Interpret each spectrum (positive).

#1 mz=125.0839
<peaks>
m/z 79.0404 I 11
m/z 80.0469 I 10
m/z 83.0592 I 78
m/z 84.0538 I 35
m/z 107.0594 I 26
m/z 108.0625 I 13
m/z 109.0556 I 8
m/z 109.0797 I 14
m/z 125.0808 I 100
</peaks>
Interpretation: No confident formula. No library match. Observed at 8.1 min.

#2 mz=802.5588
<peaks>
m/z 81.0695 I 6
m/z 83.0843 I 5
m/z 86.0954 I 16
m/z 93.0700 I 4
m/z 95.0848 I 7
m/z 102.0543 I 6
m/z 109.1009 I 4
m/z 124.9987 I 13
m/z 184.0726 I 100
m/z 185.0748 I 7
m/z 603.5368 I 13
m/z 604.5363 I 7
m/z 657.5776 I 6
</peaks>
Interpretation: Low-mass fragments fit 102.0543 C4H8NO2+, 95.0848 C7H11+, 86.0954 C5H12N+, 81.0695 C6H9+. No confident formula. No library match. Observed at 8.1 min.

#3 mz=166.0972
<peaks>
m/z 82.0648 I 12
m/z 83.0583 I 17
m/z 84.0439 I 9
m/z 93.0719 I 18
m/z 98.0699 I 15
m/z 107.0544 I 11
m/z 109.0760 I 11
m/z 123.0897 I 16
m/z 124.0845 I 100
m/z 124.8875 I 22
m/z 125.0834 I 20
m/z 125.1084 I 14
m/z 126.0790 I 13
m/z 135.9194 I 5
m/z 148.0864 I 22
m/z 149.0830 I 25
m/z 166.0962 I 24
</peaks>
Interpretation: Ion C8H12N3O+, likely [M+H]+ of C8H11N3O; structure open. Some main peaks are unassigned, so the spectrum may be mixed. Observed at 8.2 min.

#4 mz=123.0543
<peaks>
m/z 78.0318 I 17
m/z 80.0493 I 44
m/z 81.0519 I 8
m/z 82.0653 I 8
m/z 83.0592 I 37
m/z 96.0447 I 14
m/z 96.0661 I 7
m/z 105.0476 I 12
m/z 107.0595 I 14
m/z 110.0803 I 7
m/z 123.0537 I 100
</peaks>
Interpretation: Tentatively Nicotinamide, NC(=O)c1cccnc1 (C6H6N2O, [M+H]+). This scan alone may not settle the call. Observed at 8.4 min.
Candidates for C6H6N2O [M+H]+, with the chance of each: Nicotinamide, NC(=O)c1cccnc1: 0.65; Isonicotinamide, NC(=O)c1ccncc1: 0.03; 2,4-diazabicyclo[4.2.0]octa-1(6),4-dien-3-one, O=c1ncc2c([nH]1)CC2: 0.03; other: 0.29
Annotated peaks: 123.0537 = C6H7N2O+ (precursor); 96.0447 = C5H6NO+ loss of HCN; 80.0493 = C5H6N+ loss of HNCO

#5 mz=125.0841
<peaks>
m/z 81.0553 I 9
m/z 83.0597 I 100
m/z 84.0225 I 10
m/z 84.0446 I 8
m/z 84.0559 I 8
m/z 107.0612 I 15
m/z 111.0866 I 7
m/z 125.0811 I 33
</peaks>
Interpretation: Low-mass fragments fit 84.0446 C4H6NO+. No confident formula. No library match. Observed at 8.7 min.

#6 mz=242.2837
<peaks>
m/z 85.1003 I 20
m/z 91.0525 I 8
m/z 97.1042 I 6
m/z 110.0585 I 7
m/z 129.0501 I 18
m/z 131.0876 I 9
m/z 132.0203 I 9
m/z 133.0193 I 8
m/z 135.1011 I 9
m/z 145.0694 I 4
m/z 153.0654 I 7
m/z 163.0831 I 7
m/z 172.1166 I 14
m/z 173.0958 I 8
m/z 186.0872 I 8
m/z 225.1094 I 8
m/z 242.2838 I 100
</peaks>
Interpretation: The ion is C16H36N+. Observed at 8.7 min.

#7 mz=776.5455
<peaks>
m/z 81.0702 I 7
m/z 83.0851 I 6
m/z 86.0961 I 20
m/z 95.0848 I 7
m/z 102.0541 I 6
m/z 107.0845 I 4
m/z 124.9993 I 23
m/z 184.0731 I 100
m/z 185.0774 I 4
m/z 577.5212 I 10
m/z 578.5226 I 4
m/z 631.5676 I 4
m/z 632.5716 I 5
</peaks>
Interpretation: Tentatively the lipid PS 35:1 (C41H78NO10P, [M+H]+). Observed at 8.8 min.
Annotated peaks: 102.0541 = C4H8NO2+; 95.0848 = C7H11+; 86.0961 = C5H12N+; 83.0851 = C6H11+; 81.0702 = C6H9+

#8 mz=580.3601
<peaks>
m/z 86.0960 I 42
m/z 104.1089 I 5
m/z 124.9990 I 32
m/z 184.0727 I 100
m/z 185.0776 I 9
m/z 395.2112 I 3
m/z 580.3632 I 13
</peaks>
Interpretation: Ion C28H55NO9P+, likely [M+H]+ of C28H54NO9P; structure open. Observed at 8.8 min.
Annotated peaks: 580.3632 = C28H55NO9P+ (precursor); 86.0960 = C5H12N+

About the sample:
Source: Mus musculus
Mass spectrometer: maXis
Study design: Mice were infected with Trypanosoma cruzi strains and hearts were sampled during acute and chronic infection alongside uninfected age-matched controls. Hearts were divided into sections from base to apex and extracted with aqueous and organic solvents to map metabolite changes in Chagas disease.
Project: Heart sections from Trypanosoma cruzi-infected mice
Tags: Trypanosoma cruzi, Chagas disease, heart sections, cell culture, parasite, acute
